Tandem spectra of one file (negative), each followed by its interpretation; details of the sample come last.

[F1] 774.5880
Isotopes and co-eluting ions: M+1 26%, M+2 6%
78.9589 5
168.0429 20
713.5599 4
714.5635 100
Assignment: A weak lead: SM 36:2;O2, C41H81N2O6P, [M+HCOO]-. What was isolated is the M+1 isotope of that ion. (p = 0.78). Observed at 11.4 min. Energy setting: 30.

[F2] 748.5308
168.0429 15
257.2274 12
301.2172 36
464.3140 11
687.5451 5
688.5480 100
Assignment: Ion formula probably C43H75NO7P-. The spectrum may be mixed. Observed at 11.5 min. Energy setting: 30.

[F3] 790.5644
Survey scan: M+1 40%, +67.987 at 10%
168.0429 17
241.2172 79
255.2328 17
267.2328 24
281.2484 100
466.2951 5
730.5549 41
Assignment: Probably PC 33:1, C41H80NO8P, as [M+HCOO]-. (p = 0.89). Observed at 11.4 min. Energy setting: 30.
Peaks: 168.0429: C4H11NO4P- | 241.2172: C15H29O2- | 255.2328: C16H31O2- | 267.2328: C17H31O2- | 281.2484: C18H33O2- | 466.2951: C22H45NO7P-

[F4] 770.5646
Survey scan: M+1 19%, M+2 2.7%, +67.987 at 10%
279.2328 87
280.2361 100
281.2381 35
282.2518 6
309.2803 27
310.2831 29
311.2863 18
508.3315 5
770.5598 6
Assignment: Ion formula probably C43H79NO8P-. What was isolated is the M+2 isotope of that ion. Observed at 11.6 min. Energy setting: 30.

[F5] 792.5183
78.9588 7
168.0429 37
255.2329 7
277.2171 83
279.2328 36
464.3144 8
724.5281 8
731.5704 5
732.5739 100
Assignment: The ion is C42H76NNaO9P-. Likely class: Glycerophospholipids. This ion alone may not settle the call. (p = 0.97) The spectrum may be mixed. Observed at 11.6 min. Energy setting: 30.
Peaks: 78.9588: O3P- | 255.2329: C16H31O2- | 277.2171: C18H29O2- | 279.2328: C18H31O2-

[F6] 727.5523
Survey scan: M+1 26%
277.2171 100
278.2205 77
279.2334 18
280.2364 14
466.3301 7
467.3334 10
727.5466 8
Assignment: A weak lead: PE O-36:3, C41H78NO7P, [M-H]-. What was isolated is the M+1 isotope of that ion. (p = 0.66). Observed at 11.6 min. Energy setting: 30.

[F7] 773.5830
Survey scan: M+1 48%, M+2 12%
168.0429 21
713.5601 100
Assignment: Ion C42H82N2O8P-, likely [M+HCOO]- of C41H81N2O6P; structure open. Likely class: Sphingolipids. (p = 0.96). Observed at 11.7 min. Energy setting: 30.
Peaks: 168.0429: C4H11NO4P- | 713.5601: C40H78N2O6P- (C2H4O2 lost)

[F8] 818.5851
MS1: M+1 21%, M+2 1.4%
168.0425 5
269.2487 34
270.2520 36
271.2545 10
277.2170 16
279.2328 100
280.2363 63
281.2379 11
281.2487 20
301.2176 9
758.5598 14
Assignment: Ion formula probably C44H83NO10P-. Observed at 11.6 min. Energy setting: 30.

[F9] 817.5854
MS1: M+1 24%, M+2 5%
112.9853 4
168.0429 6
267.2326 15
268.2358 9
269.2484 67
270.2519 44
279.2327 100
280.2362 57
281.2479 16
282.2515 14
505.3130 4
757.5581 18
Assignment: Ion formula probably C44H83NO10P-. Observed at 11.4 min. Energy setting: 30.

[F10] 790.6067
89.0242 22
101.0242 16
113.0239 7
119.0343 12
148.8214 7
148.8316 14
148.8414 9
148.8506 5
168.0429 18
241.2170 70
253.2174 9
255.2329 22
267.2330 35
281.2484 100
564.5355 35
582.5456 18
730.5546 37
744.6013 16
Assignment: Ion formula probably C43H84NO11-. (p = 0.84) The spectrum may be mixed. Observed at 11.6 min. Energy setting: 30.
Peaks: 89.0242: C3H5O3- | 101.0242: C4H5O3- | 113.0239: C5H5O3- | 119.0343: C4H7O4- | 168.0429: C8H8O4-• | 241.2170: C15H29O2- | 253.2174: C16H29O2- | 255.2329: C16H31O2- | 267.2330: C17H31O2- | 281.2484: C18H33O2- | 564.5355: C36H70NO3- | 582.5456: C36H72NO4- | 744.6013: C42H82NO9- (CH2O2 lost)

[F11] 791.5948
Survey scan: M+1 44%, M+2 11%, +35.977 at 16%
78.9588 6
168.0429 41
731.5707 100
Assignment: A weak lead: SM 36:1;O3, C41H83N2O7P, [M+HCOO]-. (p = 0.66). Observed at 11.5 min. Energy setting: 30.
Peaks: 78.9588: O3P- | 168.0429: C4H11NO4P- | 731.5707: C40H80N2O7P- (C2H4O2 lost)

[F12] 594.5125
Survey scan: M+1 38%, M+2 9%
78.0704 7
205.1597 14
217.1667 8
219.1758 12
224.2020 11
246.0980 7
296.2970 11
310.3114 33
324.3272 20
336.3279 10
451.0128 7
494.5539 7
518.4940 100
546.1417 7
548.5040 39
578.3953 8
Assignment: A weak lead: Cer 35:2;O2, C35H67NO3, [M+HCOO]-. (p = 0.54). Observed at 11.5 min. Energy setting: 30.
Peaks: 205.1597: C14H21O- | 219.1758: C15H23O- | 224.2020: C14H26NO- | 296.2970: C19H38NO- | 310.3114: C20H40NO- | 324.3272: C21H42NO- | 336.3279: C22H42NO- | 518.4940: C34H64NO2- (C2H4O3 lost) | 548.5040: C35H66NO3- (CH2O2 lost)

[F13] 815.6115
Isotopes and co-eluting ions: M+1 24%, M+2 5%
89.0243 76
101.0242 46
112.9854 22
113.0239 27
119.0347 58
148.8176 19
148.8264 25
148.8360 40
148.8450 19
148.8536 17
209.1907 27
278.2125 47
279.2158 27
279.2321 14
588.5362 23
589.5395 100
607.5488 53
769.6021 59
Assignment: Ion formula probably C45H84NO11-. What was isolated is the M+1 isotope of that ion. (p = 0.82). Observed at 11.7 min. Energy setting: 30.

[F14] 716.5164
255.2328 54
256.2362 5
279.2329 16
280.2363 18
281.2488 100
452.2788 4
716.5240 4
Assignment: Probably PE 34:2, C39H74NO8P, as [M-H]-. What was isolated is the M+2 isotope of that ion. (p = 0.75). Observed at 11.4 min. Energy setting: 30.

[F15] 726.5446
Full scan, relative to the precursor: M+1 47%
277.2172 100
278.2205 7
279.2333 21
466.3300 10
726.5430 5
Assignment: Probably PE O-36:3, C41H78NO7P, as [M-H]-. (p = 0.71). Observed at 11.6 min. Energy setting: 30.
Peaks: 277.2172: C18H29O2- | 279.2333: C18H31O2- | 466.3300: C23H49NO6P- | 726.5430: C41H77NO7P- precursor

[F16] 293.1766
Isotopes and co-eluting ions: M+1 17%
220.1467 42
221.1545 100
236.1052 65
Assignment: Tentative formulas, best first: C17H25O4- (100% of fragment height). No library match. Observed at 11.5 min. Energy setting: 30.

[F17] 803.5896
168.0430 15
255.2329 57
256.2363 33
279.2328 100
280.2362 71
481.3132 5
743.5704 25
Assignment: Ion formula probably C43H84N2O9P-. (p = 0.61) The spectrum may be mixed. Observed at 11.5 min. Energy setting: 30.
Peaks: 168.0430: C4H11NO4P- | 255.2329: C16H31O2- | 279.2328: C18H31O2- | 743.5704: C41H80N2O7P- (C2H4O2 lost)

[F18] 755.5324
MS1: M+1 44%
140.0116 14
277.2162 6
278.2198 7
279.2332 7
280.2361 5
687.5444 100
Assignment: Probably PE-Cer 36:1;O2, C38H77N2O6P, as [M-H+HCOONa]-. This ion alone may not settle the call. (p = 0.78). Observed at 11.6 min. Energy setting: 30.
Peaks: 279.2332: C18H31O2-

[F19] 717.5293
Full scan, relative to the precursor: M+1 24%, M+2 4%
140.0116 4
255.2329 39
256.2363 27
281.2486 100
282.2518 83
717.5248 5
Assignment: Probably PE 34:1, C39H76NO8P, as [M-H]-. What was isolated is the M+1 isotope of that ion. (p = 0.78). Observed at 11.4 min. Energy setting: 30.

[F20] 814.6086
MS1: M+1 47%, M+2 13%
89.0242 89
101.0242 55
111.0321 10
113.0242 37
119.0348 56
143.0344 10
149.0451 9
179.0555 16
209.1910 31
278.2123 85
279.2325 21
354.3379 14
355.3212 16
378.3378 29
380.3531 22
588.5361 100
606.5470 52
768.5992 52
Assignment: Ion formula probably C45H84NO11-. (p = 0.83). Observed at 11.6 min. Energy setting: 30.
Peaks: 89.0242: C3H5O3- | 101.0242: C4H5O3- | 113.0242: C5H5O3- | 119.0348: C4H7O4- | 143.0344: C6H7O4- | 149.0451: C5H9O5- | 179.0555: C6H11O6- | 209.1910: C14H25O- | 278.2123: C17H28NO2- | 279.2325: C18H31O2- | 354.3379: C22H44NO2- | 355.3212: C22H43O3- | 378.3378: C24H44NO2- | 380.3531: C24H46NO2- | 588.5361: C38H70NO3- | 606.5470: C38H72NO4- | 768.5992: C44H82NO9- (CH2O2 lost)

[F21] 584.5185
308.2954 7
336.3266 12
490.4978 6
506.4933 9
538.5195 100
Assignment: Ion formula probably C35H68NO5-. What was isolated is the M+2 isotope of that ion. (p = 0.78). Observed at 11.7 min. Energy setting: 30.

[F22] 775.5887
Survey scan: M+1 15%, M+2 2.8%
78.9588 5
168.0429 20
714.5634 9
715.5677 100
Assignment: A weak lead: SM 36:2;O2, C41H81N2O6P, [M+HCOO]-. What was isolated is the M+2 isotope of that ion. (p = 0.87). Observed at 11.7 min. Energy setting: 30.

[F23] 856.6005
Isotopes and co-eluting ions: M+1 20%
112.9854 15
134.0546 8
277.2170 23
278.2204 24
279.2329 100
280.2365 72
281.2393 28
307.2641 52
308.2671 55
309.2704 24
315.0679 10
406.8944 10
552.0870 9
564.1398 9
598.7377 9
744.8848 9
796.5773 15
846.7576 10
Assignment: Ion formula probably C47H85NO10P-. What was isolated is the M+2 isotope of that ion. Observed at 11.4 min. Energy setting: 30.

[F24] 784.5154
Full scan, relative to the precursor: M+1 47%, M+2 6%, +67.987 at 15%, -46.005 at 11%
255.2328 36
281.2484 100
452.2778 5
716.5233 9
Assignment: Ion formula probably C40H76NNaO10P-. This ion alone may not settle the call. (p = 0.85). Observed at 11.4 min. Energy setting: 30.
Peaks: 255.2328: C16H31O2- | 281.2484: C18H33O2-

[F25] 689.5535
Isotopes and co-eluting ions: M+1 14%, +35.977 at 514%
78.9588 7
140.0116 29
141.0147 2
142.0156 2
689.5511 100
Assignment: Probably PE-Cer 36:1;O2, C38H77N2O6P, as [M-H]-. What was isolated is the M+2 isotope of that ion. (p = 0.77). Observed at 11.5 min. Energy setting: 30.

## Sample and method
Source: Helicoverpa armigera
MS platform: Thermo Fusion Tribrid Orbitrap
Preparation in this study: Lipids extracted from whole larvae with MTBE/methanol/water (Matyash); reversed-phase UPLC, Orbitrap Fusion Tribrid, ESI positive and negative modes, MS1 120,000 resolution, data-dependent MS/MS.
Method: negative mode
Treatment: artificial diet (control)
Material: whole larvae
Time: early response (0.5-6 h)
Medium: artificial diet
Data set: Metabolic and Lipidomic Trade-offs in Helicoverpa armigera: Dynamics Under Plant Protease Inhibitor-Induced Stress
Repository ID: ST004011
